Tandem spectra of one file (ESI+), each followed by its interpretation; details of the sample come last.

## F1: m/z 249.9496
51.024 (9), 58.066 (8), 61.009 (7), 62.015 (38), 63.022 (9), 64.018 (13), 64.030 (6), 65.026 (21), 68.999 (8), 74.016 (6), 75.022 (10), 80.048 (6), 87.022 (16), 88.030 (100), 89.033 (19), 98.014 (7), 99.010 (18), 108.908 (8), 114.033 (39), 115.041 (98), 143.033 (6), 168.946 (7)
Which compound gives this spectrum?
Reads as inorganic or metal-containing ion. A better scan would help confirm this. tR 1.1 min.

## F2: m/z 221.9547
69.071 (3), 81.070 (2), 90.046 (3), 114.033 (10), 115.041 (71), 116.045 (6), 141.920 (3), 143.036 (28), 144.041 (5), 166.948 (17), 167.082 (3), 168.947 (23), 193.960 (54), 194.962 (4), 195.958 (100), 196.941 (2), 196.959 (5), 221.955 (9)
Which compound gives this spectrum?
Best ion formula, uncertain: C9H5BrNO+. tR 1.2 min.
Assigned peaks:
m/z 115.041 C8H5N+•
m/z 143.036 C9H5NO+•
m/z 166.948 C7H4Br+
m/z 193.960 C8H5BrN+
m/z 221.955 precursor

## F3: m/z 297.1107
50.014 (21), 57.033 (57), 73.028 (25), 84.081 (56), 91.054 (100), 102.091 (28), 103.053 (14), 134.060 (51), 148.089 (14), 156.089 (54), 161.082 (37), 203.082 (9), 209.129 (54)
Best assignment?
Small ions: 91.054 C7H7+, 84.081 C5H10N+, 73.028 C3H5O2+, 57.033 C3H5O+. Ranked ion formulas (unconfirmed): C13H18ClN4O2+ (94% of fragment height). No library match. tR 1.2 min.

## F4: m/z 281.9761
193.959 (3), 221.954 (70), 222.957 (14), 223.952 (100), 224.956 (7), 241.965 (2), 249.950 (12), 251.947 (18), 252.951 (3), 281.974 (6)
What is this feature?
Reads as inorganic or metal-containing ion. tR 1.2 min.

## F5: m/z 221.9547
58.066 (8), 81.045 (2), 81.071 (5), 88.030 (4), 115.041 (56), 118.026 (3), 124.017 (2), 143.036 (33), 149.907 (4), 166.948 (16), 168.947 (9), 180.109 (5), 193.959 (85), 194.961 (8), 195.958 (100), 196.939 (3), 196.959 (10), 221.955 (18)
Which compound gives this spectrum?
Best ion formula, uncertain: C9H5BrNO+. tR 1.2 min.
Assigned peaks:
m/z 115.041 C8H5N+•
m/z 143.036 C9H5NO+•
m/z 166.948 C7H4Br+
m/z 193.959 C8H5BrN+
m/z 221.955 precursor

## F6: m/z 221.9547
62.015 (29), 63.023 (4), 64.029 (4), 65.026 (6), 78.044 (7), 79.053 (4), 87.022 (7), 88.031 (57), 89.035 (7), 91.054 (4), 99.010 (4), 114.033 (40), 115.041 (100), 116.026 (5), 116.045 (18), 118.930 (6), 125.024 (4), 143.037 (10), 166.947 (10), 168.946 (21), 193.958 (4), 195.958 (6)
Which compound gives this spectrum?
Ion C9H5BrNO+, likely [M+H]+ of C9H4BrNO; structure open. tR 1.2 min.
Assigned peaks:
m/z 63.023 C5H3+
m/z 88.031 C7H4+•
m/z 115.041 C8H5N+•
m/z 143.037 C9H5NO+•

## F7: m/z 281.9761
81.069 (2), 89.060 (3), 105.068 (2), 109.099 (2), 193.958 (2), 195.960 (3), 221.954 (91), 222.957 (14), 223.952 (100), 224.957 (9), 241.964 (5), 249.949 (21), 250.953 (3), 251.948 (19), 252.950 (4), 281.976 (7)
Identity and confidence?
Reads as inorganic or metal-containing ion. tR 1.2 min.

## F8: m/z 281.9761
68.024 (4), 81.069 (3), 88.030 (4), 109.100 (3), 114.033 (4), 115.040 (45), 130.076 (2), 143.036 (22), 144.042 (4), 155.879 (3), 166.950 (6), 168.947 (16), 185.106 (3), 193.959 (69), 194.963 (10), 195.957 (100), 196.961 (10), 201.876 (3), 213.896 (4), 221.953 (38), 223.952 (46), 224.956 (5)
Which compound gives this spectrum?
Reads as inorganic or metal-containing ion. tR 1.2 min.

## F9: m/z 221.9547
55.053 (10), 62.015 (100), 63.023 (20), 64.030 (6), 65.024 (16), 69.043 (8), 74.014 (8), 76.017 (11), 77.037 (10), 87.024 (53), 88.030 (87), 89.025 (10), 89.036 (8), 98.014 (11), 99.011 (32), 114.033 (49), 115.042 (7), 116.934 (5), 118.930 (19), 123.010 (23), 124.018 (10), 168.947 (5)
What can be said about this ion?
Best ion formula, uncertain: C9H5BrNO+. A better scan would help confirm this. tR 1.2 min.
Assigned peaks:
m/z 63.023 C5H3+
m/z 88.030 C7H4+•
m/z 116.934 C3H2Br+

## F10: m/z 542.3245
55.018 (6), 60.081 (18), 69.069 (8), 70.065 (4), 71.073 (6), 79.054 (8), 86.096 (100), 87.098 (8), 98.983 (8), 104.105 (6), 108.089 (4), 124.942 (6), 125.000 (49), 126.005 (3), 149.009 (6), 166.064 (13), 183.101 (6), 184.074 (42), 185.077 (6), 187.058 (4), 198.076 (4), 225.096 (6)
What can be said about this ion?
The ion is C28H49NO7P+. Likely class: Glycerophospholipids. tR 1.2 min.
Assigned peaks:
m/z 55.018 C3H3O+
m/z 60.081 C3H10N+
m/z 69.069 C5H9+
m/z 70.065 C4H8N+
m/z 79.054 C6H7+
m/z 86.096 C5H12N+
m/z 98.983 H4O4P+
m/z 125.000 C2H6O4P+
m/z 166.064 C12H8N+
m/z 183.101 C10H15O3+
m/z 184.074 C5H15NO4P+
m/z 198.076 C9H12NO4+

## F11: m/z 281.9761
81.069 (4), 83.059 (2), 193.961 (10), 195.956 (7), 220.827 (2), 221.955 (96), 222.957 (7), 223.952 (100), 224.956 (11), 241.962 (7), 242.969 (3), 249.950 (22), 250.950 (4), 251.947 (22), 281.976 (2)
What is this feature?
Reads as inorganic or metal-containing ion. tR 1.2 min.

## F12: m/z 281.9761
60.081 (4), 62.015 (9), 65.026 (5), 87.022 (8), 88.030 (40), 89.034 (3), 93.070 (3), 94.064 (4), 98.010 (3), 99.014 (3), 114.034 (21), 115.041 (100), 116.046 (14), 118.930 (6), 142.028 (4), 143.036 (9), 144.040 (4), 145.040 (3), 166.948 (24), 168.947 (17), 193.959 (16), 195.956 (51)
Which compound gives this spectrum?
Best ion formula, uncertain: C11H9BrNO3+. tR 1.2 min.
Assigned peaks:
m/z 88.030 C7H4+•
m/z 115.041 C8H5N+•
m/z 166.948 C7H4Br+
m/z 193.959 C8H5BrN+

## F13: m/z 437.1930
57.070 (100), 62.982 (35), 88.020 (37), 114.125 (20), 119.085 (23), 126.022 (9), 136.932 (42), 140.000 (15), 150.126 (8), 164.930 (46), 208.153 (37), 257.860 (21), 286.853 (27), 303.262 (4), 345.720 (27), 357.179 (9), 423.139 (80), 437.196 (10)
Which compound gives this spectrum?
Best ion formula, uncertain: C24H30NaO6+. A better scan would help confirm this. Some main peaks are unassigned, so the spectrum may be mixed. tR 1.2 min.

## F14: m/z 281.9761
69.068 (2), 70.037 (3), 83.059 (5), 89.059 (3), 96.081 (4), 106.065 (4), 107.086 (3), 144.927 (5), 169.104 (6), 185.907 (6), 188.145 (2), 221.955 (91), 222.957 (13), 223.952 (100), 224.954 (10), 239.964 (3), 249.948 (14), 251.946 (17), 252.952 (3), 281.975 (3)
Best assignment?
Reads as inorganic or metal-containing ion. tR 1.2 min.

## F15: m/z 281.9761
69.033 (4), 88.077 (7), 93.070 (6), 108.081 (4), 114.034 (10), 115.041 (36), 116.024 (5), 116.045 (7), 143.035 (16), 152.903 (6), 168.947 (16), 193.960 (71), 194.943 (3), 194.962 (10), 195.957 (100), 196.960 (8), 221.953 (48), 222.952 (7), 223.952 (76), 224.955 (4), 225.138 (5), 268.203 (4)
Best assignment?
Reads as inorganic or metal-containing ion. tR 1.2 min.

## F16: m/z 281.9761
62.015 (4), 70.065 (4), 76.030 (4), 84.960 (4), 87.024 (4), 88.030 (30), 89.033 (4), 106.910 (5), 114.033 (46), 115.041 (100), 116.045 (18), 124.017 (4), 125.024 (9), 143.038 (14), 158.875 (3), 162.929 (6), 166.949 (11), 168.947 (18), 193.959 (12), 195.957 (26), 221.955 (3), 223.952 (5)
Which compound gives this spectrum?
Best ion formula, uncertain: C11H9BrNO3+. tR 1.2 min.
Assigned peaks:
m/z 88.030 C7H4+•
m/z 115.041 C8H5N+•
m/z 166.949 C7H4Br+

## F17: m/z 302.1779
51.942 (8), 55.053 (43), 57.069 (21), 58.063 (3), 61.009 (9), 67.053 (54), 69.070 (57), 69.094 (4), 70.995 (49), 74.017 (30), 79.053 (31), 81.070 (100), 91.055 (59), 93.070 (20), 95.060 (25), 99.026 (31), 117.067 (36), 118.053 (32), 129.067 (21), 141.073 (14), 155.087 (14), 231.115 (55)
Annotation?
Best ion formula, uncertain: C15H28NO3S+. tR 1.3 min.
Assigned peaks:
m/z 55.053 C4H7+
m/z 69.070 C5H9+
m/z 70.995 C3H3S+
m/z 81.070 C6H9+
m/z 91.055 C7H7+
m/z 93.070 C7H9+
m/z 99.026 C5H7S+
m/z 141.073 C8H13S+

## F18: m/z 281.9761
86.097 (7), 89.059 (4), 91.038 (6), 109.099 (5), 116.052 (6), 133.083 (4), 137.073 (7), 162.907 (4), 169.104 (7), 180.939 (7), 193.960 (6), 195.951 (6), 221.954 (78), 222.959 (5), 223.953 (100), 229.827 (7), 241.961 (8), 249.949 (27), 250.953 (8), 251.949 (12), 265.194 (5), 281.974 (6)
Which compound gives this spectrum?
Reads as inorganic or metal-containing ion. tR 1.3 min.

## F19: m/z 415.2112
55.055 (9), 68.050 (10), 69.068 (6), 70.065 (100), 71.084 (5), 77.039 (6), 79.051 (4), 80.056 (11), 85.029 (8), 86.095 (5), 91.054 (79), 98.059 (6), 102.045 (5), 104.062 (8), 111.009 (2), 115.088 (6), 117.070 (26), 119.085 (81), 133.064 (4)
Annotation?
Small ions: 117.070 C9H9+, 91.054 C7H7+, 85.029 C4H5O2+, 77.039 C6H5+, 70.065 C4H8N+, 55.055 C4H7+. No formula scored well. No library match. tR 1.3 min.

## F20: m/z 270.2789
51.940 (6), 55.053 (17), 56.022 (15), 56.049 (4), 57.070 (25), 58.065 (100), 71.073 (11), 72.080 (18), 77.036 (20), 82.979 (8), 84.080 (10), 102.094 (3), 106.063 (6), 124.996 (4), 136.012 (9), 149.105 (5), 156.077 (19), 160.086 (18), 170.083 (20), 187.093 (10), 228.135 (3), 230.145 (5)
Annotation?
Best ion formula, uncertain: C17H36NO+. tR 1.3 min.
Chance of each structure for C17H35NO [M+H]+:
4-tridecylmorpholine, CCCCCCCCCCCCCN1CCOCC1: 14%
none of these: 86%
Assigned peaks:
m/z 56.049 C3H6N+
m/z 57.070 C4H9+
m/z 58.065 C3H8N+
m/z 72.080 C4H10N+
m/z 84.080 C5H10N+

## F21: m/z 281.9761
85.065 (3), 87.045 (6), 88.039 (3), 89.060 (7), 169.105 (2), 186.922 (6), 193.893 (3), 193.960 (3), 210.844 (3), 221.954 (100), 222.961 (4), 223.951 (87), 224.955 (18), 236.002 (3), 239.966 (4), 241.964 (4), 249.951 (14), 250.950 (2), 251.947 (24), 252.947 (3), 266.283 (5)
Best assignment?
Reads as inorganic or metal-containing ion. tR 1.3 min.

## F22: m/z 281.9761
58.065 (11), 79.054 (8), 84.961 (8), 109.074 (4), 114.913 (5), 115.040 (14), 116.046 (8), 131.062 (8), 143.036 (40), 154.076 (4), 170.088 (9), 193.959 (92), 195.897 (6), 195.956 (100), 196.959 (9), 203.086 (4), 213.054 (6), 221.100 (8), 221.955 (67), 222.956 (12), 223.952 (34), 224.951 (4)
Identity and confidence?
Reads as inorganic or metal-containing ion. tR 1.3 min.

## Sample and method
Organism: Tunicata
Instrument: 6545 Q-TOF LC/MS
Preparation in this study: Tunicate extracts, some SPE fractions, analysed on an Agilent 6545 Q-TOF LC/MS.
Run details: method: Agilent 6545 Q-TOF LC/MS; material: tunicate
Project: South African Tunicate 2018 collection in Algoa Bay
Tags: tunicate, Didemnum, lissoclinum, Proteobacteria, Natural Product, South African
